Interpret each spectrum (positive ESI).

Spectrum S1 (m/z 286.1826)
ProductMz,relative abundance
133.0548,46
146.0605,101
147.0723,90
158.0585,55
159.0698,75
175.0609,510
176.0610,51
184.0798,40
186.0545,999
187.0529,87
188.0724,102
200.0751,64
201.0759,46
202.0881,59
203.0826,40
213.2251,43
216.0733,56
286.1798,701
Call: Likely calcium adduct ion: CaC15H29NNa+. Retention 363 s.

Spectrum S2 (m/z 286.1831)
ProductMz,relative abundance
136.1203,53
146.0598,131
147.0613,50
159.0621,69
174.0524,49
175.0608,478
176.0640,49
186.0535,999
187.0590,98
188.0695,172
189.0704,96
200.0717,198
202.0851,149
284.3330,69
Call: Likely calcium adduct ion: CaC15H29NNa+. Retention 369 s.

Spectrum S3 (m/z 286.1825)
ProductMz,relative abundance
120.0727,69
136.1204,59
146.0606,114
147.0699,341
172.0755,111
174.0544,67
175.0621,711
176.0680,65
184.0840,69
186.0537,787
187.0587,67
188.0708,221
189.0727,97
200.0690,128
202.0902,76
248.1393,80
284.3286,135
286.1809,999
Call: Likely formula C18H23NO2 ([M+H]+, ion C18H24NO2+). Likely class: Quinolines and derivatives. A better scan would help confirm this. Retention 371 s.
Ranked candidates for C18H23NO2 [M+H]+: 1-hydroxy-2-(non-1-en-1-yl)quinolin-4-one, CCCCCCCC=Cc1cc(=O)c2ccccc2n1O: 0.28 | CCCCCCCC=Cc1[nH]c2ccccc2c(=O)c1O (in silico): 0.10 | not listed: 0.62
Assigned peaks: m/z 286.1809 C18H24NO2+ (precursor) | m/z 200.0690 C12H10NO2+ (loss of C6H14) | m/z 188.0708 C11H10NO2+ (loss of C7H14) | m/z 186.0537 C11H8NO2+ | m/z 174.0544 C10H8NO2+ | m/z 172.0755 C11H10NO+ | m/z 146.0606 C9H8NO+

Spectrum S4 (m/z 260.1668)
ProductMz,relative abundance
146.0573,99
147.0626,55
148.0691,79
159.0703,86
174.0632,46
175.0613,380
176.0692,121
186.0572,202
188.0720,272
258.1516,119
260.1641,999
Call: Likely formula C16H21NO2 ([M+H]+, ion C16H22NO2+). Retention 372 s.
Ranked candidates for C16H21NO2 [M+H]+: 2-heptyl-3-hydroxy-4(1H)-Quinolone, CCCCCCCc1nc2ccccc2c(O)c1O: 0.38 | not listed: 0.62
Assigned peaks: m/z 260.1641 C16H22NO2+ (precursor) | m/z 188.0720 C11H10NO2+ (loss of C5H12) | m/z 176.0692 C10H10NO2+ (loss of C6H12)

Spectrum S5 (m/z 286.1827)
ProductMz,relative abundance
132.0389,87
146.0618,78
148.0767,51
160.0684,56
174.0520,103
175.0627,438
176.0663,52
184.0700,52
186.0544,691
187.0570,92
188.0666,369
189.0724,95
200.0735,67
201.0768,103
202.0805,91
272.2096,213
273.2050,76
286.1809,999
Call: Ion formula probably C18H24NO2+. Retention 382 s.
Ranked candidates for C18H23NO2 [M+H]+: 1-hydroxy-2-(non-1-en-1-yl)quinolin-4-one, CCCCCCCC=Cc1cc(=O)c2ccccc2n1O: 0.39 | not listed: 0.61
Assigned peaks: m/z 286.1809 C18H24NO2+ (precursor) | m/z 186.0544 C11H8NO2+ | m/z 148.0767 C9H10NO+ | m/z 146.0618 C9H8NO+

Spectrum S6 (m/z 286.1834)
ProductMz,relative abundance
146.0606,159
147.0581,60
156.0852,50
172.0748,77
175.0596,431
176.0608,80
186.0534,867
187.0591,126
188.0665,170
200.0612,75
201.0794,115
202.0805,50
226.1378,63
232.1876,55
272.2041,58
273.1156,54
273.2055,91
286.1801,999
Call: Likely calcium adduct ion: CaC15H29NNa+. Retention 384 s.

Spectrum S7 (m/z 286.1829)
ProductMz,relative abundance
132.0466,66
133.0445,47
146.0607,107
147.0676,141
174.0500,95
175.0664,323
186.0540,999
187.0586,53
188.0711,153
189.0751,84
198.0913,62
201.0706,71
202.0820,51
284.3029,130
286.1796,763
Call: Likely formula C18H23NO2 ([M+H]+, ion C18H24NO2+). A better scan would help confirm this. Retention 390 s.
Ranked candidates for C18H23NO2 [M+H]+: 1-hydroxy-2-(non-1-en-1-yl)quinolin-4-one, CCCCCCCC=Cc1cc(=O)c2ccccc2n1O: 0.30 | CCCCCCCC=Cc1[nH]c2ccccc2c(=O)c1O (in silico): 0.06 | not listed: 0.64
Assigned peaks: m/z 286.1796 C18H24NO2+ (precursor) | m/z 198.0913 C13H12NO+ (loss of C5H12O) | m/z 188.0711 C11H10NO2+ (loss of C7H14) | m/z 186.0540 C11H8NO2+ | m/z 146.0607 C9H8NO+

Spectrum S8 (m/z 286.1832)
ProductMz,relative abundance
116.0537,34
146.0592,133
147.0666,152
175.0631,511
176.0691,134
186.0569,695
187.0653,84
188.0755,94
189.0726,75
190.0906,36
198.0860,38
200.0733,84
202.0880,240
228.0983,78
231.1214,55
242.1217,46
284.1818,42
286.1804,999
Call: Ion formula probably C18H24NO2+. Retention 392 s.
Assigned peaks: m/z 286.1804 C18H24NO2+ (precursor) | m/z 202.0880 C12H12NO2+ (loss of C6H12) | m/z 186.0569 C11H8NO2+ | m/z 146.0592 C9H8NO+

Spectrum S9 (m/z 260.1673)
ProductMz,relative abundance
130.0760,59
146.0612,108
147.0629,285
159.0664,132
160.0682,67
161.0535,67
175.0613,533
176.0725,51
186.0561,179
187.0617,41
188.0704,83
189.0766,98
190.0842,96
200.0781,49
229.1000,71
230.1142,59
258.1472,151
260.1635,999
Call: Tentatively 2-heptyl-3-hydroxy-4(1H)-Quinolone, CCCCCCCc1nc2ccccc2c(O)c1O (C16H21NO2, [M+H]+). Retention 395 s.
Ranked candidates for C16H21NO2 [M+H]+: 2-heptyl-3-hydroxy-4(1H)-Quinolone, CCCCCCCc1nc2ccccc2c(O)c1O: 0.50 | not listed: 0.50
Assigned peaks: m/z 260.1635 C16H22NO2+ (precursor) | m/z 190.0842 C11H12NO2+ (loss of C5H10) | m/z 188.0704 C11H10NO2+ (loss of C5H12) | m/z 176.0725 C10H10NO2+ (loss of C6H12) | m/z 146.0612 C9H8NO+

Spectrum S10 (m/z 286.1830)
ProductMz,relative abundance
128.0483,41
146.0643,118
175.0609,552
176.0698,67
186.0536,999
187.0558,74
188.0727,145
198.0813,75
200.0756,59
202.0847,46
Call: Likely calcium adduct ion: CaC15H29NNa+. Retention 401 s.

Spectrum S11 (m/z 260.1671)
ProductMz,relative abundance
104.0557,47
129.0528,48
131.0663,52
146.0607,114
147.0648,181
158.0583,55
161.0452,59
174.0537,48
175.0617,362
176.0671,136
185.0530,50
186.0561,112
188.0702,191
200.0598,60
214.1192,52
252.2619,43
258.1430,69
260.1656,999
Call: Likely 2-heptyl-3-hydroxy-4(1H)-Quinolone, CCCCCCCc1nc2ccccc2c(O)c1O or a close isomer (C16H21NO2, [M+H]+). Retention 401 s.

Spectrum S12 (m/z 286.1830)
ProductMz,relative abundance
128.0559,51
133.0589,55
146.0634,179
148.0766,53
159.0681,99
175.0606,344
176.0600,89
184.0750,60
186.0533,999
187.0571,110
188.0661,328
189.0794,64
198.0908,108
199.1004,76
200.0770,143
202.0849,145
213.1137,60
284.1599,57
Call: Likely calcium adduct ion: CaC15H29NNa+. Retention 403 s.

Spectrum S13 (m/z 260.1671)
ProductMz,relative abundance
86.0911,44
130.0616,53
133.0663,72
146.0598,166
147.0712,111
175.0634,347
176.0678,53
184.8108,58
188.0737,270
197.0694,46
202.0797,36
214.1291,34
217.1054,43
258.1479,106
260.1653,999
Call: Likely formula C16H21NO2 ([M+H]+, ion C16H22NO2+). Retention 403 s.

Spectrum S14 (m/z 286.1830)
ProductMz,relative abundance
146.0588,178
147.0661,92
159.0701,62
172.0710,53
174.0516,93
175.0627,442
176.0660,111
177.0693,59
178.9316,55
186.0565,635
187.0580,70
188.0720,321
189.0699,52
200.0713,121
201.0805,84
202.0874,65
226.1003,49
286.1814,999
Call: Likely calcium adduct ion: CaC15H29NNa+. Retention 405 s.

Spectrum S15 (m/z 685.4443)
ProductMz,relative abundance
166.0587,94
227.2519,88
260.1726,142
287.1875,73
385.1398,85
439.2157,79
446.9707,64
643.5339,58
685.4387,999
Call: Ion formula probably C42H63NaO4P+. This ion alone may not settle the call. Retention 405 s.

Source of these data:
Species: Pseudomonas aeruginosa
Instrument: microTOF LC
Extract: ethyl acetate/methanol
Genotype: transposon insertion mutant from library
Strain: PA14
Project: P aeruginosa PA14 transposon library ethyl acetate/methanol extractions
